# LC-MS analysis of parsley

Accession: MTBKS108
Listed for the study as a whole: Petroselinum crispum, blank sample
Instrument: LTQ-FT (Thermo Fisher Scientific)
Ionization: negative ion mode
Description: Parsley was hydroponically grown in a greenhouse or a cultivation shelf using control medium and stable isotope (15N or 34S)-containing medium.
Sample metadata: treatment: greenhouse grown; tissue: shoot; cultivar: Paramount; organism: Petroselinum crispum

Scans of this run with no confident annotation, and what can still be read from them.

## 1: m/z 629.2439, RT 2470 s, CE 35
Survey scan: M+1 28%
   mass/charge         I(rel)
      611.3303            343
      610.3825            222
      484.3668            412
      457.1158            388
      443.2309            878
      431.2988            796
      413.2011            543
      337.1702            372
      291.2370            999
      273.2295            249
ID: Best ion formula, uncertain: C29H41O15-. This scan alone may not settle the call. Some main peaks are unassigned, so the spectrum may be mixed.

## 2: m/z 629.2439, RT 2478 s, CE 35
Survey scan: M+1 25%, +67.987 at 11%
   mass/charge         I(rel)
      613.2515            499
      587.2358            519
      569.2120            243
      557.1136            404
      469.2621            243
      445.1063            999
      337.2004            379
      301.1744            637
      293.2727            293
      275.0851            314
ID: Best ion formula, uncertain: C29H41O15-. This scan alone may not settle the call. Some main peaks are unassigned, so the spectrum may be mixed.

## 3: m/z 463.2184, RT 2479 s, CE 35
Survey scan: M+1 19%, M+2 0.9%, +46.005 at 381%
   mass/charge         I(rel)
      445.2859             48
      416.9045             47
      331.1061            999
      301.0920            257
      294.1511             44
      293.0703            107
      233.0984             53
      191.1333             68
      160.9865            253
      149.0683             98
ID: Best ion formula, uncertain: C21H35O11-. This scan alone may not settle the call.

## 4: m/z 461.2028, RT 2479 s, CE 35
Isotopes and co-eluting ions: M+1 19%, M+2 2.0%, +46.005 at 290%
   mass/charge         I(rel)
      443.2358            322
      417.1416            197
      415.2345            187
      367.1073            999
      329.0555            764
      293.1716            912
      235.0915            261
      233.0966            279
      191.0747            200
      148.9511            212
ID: Best ion formula, uncertain: C21H33O11-. This scan alone may not settle the call. Some main peaks are unassigned, so the spectrum may be mixed.

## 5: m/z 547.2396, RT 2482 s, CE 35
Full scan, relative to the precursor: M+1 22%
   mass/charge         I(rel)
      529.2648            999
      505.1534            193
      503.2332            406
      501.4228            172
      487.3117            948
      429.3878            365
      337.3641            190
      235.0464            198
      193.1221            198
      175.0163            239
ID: Best ion formula, uncertain: C25H39O13-. This scan alone may not settle the call. Some main peaks are unassigned, so the spectrum may be mixed.

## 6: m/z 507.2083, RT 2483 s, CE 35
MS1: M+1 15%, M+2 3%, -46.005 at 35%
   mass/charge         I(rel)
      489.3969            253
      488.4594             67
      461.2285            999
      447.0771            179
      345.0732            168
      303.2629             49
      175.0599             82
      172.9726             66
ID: Best ion formula, uncertain: C22H35O13-. This scan alone may not settle the call. Some main peaks are unassigned, so the spectrum may be mixed.

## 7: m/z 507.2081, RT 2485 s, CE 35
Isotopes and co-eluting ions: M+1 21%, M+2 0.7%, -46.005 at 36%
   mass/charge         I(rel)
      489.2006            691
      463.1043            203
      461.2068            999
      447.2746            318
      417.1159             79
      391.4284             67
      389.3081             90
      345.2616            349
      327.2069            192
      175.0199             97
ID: Best ion formula, uncertain: C22H35O13-.

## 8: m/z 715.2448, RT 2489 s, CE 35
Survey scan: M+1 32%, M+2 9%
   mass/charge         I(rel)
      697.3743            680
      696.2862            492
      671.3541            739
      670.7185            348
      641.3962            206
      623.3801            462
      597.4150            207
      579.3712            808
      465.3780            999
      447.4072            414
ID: Best ion formula, uncertain: C32H43O18-. Some main peaks are unassigned, so the spectrum may be mixed.

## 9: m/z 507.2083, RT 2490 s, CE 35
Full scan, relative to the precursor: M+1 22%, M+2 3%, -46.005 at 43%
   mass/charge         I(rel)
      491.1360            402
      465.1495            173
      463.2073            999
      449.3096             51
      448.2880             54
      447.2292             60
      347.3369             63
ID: Best ion formula, uncertain: C22H35O13-. This scan alone may not settle the call. Some main peaks are unassigned, so the spectrum may be mixed.

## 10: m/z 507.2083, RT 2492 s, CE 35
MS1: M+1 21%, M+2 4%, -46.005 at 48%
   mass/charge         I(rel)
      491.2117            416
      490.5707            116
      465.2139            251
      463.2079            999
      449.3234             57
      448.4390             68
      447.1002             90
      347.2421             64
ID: Best ion formula, uncertain: C22H35O13-. This scan alone may not settle the call. Some main peaks are unassigned, so the spectrum may be mixed.

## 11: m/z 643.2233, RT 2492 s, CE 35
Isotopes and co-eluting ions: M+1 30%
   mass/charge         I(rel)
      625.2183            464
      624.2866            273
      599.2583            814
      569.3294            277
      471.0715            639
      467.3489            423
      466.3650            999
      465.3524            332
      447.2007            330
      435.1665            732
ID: Best ion formula, uncertain: C29H39O16-. Some main peaks are unassigned, so the spectrum may be mixed.

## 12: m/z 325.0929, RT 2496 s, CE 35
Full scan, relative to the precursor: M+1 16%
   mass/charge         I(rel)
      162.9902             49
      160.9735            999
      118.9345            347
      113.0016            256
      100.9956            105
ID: Best ion formula, uncertain: C15H17O8-. Confidence 0.58.
Peak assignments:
160.9735 C4HO7-

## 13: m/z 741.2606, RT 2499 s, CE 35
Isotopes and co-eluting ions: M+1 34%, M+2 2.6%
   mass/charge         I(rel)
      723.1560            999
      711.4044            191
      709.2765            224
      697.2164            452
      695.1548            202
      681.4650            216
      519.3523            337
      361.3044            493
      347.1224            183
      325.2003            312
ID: Best ion formula, uncertain: C34H45O18-. This scan alone may not settle the call. Some main peaks are unassigned, so the spectrum may be mixed.

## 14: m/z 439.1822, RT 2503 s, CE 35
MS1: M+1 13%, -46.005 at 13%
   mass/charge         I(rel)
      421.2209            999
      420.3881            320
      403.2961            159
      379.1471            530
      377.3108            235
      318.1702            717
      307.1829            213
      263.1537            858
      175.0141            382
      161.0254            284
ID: Best ion formula, uncertain: C18H31O12-. This scan alone may not settle the call. Some main peaks are unassigned, so the spectrum may be mixed.

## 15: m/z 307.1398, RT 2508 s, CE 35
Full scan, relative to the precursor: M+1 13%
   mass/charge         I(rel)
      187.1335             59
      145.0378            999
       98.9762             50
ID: Best ion formula, uncertain: C13H23O8-. This scan alone may not settle the call. Some main peaks are unassigned, so the spectrum may be mixed.

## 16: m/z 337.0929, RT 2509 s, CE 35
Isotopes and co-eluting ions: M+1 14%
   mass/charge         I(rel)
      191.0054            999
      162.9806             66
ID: Best ion formula, uncertain: C16H17O8-. This scan alone may not settle the call. Some main peaks are unassigned, so the spectrum may be mixed.

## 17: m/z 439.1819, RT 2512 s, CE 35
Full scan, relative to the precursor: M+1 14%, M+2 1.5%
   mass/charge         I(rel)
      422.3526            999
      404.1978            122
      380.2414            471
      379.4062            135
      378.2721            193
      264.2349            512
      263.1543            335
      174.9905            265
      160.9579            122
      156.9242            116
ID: Best ion formula, uncertain: C18H31O12-. This scan alone may not settle the call. Some main peaks are unassigned, so the spectrum may be mixed.

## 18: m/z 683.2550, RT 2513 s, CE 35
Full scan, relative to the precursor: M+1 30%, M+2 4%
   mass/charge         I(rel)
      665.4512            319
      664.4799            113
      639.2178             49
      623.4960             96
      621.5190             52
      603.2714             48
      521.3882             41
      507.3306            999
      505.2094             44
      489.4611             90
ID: Best ion formula, uncertain: C32H43O16-. Some main peaks are unassigned, so the spectrum may be mixed.

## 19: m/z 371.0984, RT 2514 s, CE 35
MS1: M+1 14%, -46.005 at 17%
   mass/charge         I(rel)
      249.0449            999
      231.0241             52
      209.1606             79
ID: Best ion formula, uncertain: C16H19O10-. This ion alone may not settle the call. Some main peaks are unassigned, so the spectrum may be mixed.

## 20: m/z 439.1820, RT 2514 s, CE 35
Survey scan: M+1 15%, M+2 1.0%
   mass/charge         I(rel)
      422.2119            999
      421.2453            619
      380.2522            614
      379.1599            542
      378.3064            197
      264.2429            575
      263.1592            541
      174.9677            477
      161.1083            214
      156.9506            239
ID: Best ion formula, uncertain: C18H31O12-. Some main peaks are unassigned, so the spectrum may be mixed.

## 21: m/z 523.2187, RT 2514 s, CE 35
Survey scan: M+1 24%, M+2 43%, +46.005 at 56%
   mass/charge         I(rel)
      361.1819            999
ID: Best ion formula, uncertain: C26H35O11-. This scan alone may not settle the call. Confidence 0.87.
Peak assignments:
361.1819 C24H25O3-

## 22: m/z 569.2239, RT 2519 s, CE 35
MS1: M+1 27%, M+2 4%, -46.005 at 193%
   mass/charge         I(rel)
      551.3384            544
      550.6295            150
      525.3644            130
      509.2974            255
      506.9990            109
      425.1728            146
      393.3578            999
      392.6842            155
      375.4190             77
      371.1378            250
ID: Best ion formula, uncertain: C27H37O13-. This ion alone may not settle the call. Some main peaks are unassigned, so the spectrum may be mixed.

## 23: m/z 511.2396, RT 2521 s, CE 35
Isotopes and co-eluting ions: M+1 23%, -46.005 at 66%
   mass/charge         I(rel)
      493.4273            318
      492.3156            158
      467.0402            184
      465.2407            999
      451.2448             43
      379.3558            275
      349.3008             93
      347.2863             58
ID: Best ion formula, uncertain: C22H39O13-.

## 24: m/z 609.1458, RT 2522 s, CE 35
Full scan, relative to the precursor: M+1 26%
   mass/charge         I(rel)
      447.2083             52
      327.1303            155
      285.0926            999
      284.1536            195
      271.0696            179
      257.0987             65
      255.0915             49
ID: Best ion formula, uncertain: C27H29O16-. This scan alone may not settle the call. Confidence 0.82.
Peak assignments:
285.0926 C20H13O2-

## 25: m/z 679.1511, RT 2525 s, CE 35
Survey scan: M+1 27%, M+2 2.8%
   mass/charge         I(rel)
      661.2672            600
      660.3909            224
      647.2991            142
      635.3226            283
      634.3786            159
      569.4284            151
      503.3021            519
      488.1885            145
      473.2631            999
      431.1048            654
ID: Best ion formula, uncertain: C30H31O18-. Some main peaks are unassigned, so the spectrum may be mixed.

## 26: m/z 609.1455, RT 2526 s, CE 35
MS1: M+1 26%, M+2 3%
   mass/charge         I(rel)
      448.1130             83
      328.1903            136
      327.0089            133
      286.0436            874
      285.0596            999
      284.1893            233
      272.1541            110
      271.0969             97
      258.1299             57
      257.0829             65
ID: The ion is C27H29O16-. This scan alone may not settle the call.

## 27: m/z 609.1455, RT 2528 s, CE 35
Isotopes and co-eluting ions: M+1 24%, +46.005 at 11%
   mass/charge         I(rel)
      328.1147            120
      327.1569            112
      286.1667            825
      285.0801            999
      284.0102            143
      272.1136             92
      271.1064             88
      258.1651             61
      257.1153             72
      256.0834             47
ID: Best ion formula, uncertain: C27H29O16-. This scan alone may not settle the call.

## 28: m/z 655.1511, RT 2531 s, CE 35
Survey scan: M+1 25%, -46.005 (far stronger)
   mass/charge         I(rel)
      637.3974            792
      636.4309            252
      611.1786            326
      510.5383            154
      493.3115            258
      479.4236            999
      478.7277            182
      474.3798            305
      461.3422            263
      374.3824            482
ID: Best ion formula, uncertain: C28H31O18-. Some main peaks are unassigned, so the spectrum may be mixed.

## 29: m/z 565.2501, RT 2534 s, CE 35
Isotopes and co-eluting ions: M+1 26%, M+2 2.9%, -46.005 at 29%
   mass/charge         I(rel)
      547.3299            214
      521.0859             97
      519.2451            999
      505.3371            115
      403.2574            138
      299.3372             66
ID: Best ion formula, uncertain: C25H41O14-. Confidence 0.80.
Peak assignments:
519.2451 C24H39O12-

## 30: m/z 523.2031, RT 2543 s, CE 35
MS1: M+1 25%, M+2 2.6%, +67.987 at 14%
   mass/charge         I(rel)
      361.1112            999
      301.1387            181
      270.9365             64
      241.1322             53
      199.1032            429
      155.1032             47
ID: Best ion formula, uncertain: C22H35O14-. This ion alone may not settle the call.

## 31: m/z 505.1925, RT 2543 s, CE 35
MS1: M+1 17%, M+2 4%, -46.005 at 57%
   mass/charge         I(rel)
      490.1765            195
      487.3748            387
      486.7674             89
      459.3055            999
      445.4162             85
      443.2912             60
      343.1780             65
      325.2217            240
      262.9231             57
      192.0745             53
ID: Best ion formula, uncertain: C22H33O13-. This scan alone may not settle the call. Some main peaks are unassigned, so the spectrum may be mixed.

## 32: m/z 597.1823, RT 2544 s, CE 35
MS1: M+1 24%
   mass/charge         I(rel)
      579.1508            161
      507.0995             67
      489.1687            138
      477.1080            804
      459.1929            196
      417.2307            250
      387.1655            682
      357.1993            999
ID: Best ion formula, uncertain: C27H33O15-. This scan alone may not settle the call.

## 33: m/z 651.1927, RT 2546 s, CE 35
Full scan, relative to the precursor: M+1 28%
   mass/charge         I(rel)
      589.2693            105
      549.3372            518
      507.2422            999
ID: Best ion formula, uncertain: C30H35O16-. This scan alone may not settle the call. Some main peaks are unassigned, so the spectrum may be mixed.

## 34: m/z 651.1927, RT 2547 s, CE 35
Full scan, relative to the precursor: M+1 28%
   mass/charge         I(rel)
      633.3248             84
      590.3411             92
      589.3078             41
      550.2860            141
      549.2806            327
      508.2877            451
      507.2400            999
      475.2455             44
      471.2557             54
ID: Best ion formula, uncertain: C30H35O16-. This scan alone may not settle the call. Some main peaks are unassigned, so the spectrum may be mixed.
